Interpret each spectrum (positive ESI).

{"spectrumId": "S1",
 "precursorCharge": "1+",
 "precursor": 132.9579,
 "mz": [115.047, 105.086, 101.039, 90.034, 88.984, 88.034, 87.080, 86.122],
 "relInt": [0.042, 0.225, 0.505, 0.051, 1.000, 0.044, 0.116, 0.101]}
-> Reads as inorganic or metal-containing ion. This scan alone may not settle the call. Confidence 0.78. Eluted at 570 s.

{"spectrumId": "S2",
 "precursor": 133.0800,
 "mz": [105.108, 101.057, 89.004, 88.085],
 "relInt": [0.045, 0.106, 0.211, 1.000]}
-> Best ion formula, uncertain: C5H13N2S+. This scan alone may not settle the call. Much of the strong signal is not assigned to this ion. Eluted at 579 s.

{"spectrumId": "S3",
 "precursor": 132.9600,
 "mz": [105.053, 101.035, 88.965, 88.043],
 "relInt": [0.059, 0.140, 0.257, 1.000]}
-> Reads as inorganic or metal-containing ion. This scan alone may not settle the call. Confidence 0.78. Eluted at 579 s.

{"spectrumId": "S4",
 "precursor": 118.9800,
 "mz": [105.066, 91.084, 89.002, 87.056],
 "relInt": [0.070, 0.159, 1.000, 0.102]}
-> Reads as inorganic or metal-containing ion. This scan alone may not settle the call. Confidence 0.78. Eluted at 595 s.

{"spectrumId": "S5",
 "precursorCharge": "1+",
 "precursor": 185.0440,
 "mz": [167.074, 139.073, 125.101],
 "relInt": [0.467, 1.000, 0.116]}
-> Ion formula C8H9O5+; adduct and structure open. This scan alone may not settle the call. Much of the strong signal is not assigned to this ion. Eluted at 599 s.

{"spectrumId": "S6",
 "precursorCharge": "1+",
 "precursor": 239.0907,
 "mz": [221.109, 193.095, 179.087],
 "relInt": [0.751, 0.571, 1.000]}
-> Best ion formula, uncertain: C12H15O5+. This scan alone may not settle the call. Much of the strong signal is not assigned to this ion. Eluted at 615 s.

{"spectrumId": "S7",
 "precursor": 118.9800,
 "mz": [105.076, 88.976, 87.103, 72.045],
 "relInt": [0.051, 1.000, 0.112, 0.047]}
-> Reads as inorganic or metal-containing ion. This scan alone may not settle the call. Confidence 0.78. Eluted at 623 s.

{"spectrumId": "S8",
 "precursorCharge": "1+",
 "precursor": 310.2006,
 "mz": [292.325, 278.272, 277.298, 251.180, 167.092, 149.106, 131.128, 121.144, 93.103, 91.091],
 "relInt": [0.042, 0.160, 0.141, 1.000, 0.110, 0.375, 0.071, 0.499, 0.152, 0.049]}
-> Best ion formula, uncertain: C15H29NNaO4+. This ion alone may not settle the call. Much of the strong signal is not assigned to this ion. Eluted at 625 s.

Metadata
Mass spectrometer: LTQ Orbitrap Velos (Thermo Scientific)
Run type: pooled QC
Project: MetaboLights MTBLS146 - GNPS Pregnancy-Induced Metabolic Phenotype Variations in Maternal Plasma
